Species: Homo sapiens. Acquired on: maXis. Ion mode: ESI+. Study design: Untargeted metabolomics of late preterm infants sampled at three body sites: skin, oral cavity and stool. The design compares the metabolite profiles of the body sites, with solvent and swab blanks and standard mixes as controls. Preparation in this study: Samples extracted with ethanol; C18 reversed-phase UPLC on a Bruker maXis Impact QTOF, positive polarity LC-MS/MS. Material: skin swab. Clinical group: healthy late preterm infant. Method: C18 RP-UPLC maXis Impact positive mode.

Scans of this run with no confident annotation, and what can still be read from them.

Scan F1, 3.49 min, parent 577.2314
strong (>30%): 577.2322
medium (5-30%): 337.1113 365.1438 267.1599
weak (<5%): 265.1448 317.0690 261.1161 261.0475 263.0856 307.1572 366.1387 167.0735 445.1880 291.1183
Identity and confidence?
Ion formula probably C27H38NaO12+.
Structure candidates for C27H38O12 [M+Na]+, most likely first: Ssioriside, COc1cc(CC(CO)C(COC2OCC(O)C(O)C2O)Cc2cc(OC)c(O)c(OC)c2)cc(OC)c1O, p=44%; something else, p=56%
Peak formulas, by exact mass: 261.0475: C6H13O11+; 265.1448: C15H21O4+; 307.1572: C17H23O5+; 577.2322: precursor

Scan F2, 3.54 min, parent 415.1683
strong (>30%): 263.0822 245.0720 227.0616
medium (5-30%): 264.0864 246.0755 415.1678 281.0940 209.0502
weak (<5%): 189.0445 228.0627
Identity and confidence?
Ion formula probably C30H23O2+. Possibly formed in the source. Much of the strong signal is not assigned to this ion.

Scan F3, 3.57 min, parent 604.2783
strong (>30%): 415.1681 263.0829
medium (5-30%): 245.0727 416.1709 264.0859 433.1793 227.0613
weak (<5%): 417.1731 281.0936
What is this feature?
Ion formula probably C30H39N5NaO7+. Another ion of the same compound would help confirm this.

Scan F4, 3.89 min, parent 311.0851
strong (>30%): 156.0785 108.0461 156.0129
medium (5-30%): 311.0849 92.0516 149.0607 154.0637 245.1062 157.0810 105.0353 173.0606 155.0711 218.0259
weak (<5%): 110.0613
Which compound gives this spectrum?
Tentatively Sulfadimethoxine, COc1cc(NS(=O)(=O)c2ccc(N)cc2)nc(OC)n1 (C12H14N4O4S, [M+H]+). A better scan would help confirm this.
Structure candidates for C12H14N4O4S [M+H]+, most likely first: Sulfadimethoxine, COc1cc(NS(=O)(=O)c2ccc(N)cc2)nc(OC)n1, p=57%; sulphamoprine, COc1cc(OC)nc(NS(=O)(=O)c2ccc(N)cc2)n1, p=7%; Sulfadoxine, COc1ncnc(NS(=O)(=O)c2ccc(N)cc2)c1OC, p=4%; something else, p=32%
Peak formulas, by exact mass: 110.0613: C6H8NO+; 149.0607: C9H9O2+; 155.0711: C8H11O3+; 156.0129: C6H6NO2S+; 245.1062: C12H13N4O2+; 311.0849: precursor

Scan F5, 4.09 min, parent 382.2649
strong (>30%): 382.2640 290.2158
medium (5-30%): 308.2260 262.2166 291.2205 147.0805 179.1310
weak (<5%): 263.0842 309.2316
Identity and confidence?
Ion formula probably C21H36NO5+.

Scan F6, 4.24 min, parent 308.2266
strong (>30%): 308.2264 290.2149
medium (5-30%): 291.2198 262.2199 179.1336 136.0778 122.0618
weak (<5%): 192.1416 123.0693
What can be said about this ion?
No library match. Candidate ion formulas, none certain: C15H34NO3S+ (score 0.10, explains 76%). Losses from the precursor: H2O to 290.2149, CH2O2 to 262.2199.

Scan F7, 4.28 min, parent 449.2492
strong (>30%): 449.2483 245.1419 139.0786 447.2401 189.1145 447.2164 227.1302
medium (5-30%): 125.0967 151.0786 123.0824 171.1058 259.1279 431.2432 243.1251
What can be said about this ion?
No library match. No confident formula. Fragments with one fitting formula: 123.0824 C8H11O+.

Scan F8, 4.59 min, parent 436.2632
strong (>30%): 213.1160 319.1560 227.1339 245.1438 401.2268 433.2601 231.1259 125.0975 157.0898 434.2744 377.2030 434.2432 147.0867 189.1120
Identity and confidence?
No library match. No confident formula. Losses from the precursor: H2O + NH3 to 401.2268.

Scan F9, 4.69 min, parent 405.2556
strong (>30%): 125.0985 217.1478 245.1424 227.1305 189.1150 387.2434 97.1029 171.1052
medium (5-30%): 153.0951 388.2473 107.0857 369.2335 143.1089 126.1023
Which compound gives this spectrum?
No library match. No confident formula. Losses from the precursor: H2O to 387.2434, 2 H2O to 369.2335. Fragments with one fitting formula: 97.1029 C7H13+.

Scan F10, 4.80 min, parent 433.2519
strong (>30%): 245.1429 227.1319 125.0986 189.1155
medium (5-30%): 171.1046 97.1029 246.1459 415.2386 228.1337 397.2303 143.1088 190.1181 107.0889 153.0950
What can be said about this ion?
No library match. No confident formula. Losses from the precursor: H2O to 415.2386, 2 H2O to 397.2303. Fragments with one fitting formula: 143.1088 C8H15O2+, 97.1029 C7H13+.

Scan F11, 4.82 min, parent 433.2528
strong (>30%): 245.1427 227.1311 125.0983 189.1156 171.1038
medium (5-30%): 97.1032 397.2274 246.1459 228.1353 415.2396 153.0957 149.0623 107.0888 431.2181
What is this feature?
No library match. No confident formula. Losses from the precursor: H2O to 415.2396. Fragments with one fitting formula: 97.1032 C7H13+.

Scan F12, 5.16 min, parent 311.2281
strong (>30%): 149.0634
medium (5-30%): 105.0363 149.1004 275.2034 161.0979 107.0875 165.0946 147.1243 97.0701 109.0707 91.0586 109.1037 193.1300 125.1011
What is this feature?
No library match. No confident formula. Fragments with one fitting formula: 147.1243 C5H15N4O+, 107.0875 C8H11+.

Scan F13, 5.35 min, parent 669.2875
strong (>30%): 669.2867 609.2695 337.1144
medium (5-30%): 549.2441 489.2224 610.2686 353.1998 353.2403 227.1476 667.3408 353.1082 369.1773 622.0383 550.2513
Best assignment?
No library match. No confident formula. Losses from the precursor: C2H4O2 to 609.2695, C6H12O6 to 489.2224.

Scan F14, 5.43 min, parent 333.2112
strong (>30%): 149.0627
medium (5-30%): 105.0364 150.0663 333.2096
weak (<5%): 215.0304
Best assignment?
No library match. Candidate ion formulas, none certain: C17H33O4S+ (score 0.09, explains 67%).

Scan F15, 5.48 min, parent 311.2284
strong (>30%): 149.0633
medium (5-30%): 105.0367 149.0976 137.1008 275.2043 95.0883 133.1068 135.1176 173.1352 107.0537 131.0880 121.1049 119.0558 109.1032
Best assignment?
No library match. No confident formula. Fragments with one fitting formula: 135.1176 C10H15+, 109.1032 C8H13+.

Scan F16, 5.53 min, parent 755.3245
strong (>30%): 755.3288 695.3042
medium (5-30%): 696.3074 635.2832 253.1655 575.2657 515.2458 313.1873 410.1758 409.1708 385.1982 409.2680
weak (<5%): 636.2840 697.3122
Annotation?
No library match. No confident formula. Losses from the precursor: C2H4O2 to 695.3042, C6H12O6 to 575.2657.

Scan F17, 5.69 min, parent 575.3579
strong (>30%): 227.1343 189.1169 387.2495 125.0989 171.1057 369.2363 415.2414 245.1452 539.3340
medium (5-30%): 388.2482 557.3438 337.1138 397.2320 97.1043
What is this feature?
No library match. No confident formula. Losses from the precursor: H2O to 557.3438, 2 H2O to 539.3340.

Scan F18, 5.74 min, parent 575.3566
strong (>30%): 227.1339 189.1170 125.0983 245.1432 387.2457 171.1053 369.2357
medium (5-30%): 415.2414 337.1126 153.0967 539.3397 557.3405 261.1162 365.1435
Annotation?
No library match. No confident formula. Losses from the precursor: 2 H2O to 539.3397.

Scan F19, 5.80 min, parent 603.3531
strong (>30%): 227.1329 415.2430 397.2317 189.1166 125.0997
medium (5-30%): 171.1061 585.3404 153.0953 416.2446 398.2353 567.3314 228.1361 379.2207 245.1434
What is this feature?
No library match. No confident formula. Losses from the precursor: H2O to 585.3404, 2 H2O to 567.3314.

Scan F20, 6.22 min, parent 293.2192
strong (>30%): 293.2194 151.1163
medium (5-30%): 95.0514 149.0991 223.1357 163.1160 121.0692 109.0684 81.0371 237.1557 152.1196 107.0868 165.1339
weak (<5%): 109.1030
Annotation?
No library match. No confident formula. Losses from the precursor: C4H8 to 237.1557. Fragments with one fitting formula: 109.1030 C8H13+.

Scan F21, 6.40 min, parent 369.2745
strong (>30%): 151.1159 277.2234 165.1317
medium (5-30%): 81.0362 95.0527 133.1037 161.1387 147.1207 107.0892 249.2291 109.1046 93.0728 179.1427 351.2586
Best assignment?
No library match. No confident formula.

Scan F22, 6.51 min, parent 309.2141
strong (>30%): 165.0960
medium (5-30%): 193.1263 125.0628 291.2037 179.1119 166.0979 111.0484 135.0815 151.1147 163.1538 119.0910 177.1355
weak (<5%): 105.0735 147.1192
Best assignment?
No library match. No confident formula. Losses from the precursor: H2O to 291.2037. Fragments with one fitting formula: 163.1538 C6H19N4O+.

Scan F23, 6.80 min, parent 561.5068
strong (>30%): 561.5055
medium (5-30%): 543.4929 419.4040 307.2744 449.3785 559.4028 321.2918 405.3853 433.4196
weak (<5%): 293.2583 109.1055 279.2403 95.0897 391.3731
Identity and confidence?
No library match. No confident formula. Losses from the precursor: H2O to 543.4929.

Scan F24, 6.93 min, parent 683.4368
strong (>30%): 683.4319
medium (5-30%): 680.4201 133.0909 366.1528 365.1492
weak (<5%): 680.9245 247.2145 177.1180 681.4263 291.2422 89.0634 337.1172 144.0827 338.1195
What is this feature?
Ion formula probably C35H64NaO11+. A better scan would help confirm this.

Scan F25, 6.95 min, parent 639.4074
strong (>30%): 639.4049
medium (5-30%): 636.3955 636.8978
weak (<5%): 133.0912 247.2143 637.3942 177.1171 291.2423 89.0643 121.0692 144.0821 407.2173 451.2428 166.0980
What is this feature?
Ion formula probably C33H60NaO10+. A better scan would help confirm this.

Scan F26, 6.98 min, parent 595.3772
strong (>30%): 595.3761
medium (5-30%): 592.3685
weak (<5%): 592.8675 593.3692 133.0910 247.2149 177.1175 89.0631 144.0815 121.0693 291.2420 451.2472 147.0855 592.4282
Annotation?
Ion formula probably C31H56NaO9+. A better scan would help confirm this.

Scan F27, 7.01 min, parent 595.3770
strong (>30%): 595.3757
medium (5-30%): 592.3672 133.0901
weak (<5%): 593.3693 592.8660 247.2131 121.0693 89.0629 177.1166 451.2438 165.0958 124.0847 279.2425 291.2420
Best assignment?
Ion formula probably C31H56NaO9+. A better scan would help confirm this.

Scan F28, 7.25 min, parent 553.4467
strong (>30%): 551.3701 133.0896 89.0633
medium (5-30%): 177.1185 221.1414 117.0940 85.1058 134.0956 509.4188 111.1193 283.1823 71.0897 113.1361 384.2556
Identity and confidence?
Ion formula probably C28H61N2O8+. Another ion of the same compound would help confirm this. Much of the strong signal is not assigned to this ion.

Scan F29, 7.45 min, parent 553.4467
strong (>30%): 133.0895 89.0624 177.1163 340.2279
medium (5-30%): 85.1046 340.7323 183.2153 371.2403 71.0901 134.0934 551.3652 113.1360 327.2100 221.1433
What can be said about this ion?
Ion formula probably C28H61N2O8+. Another ion of the same compound would help confirm this.
Peak formulas, by exact mass: 327.2100: C13H31N2O7+; 371.2403: C15H35N2O8+
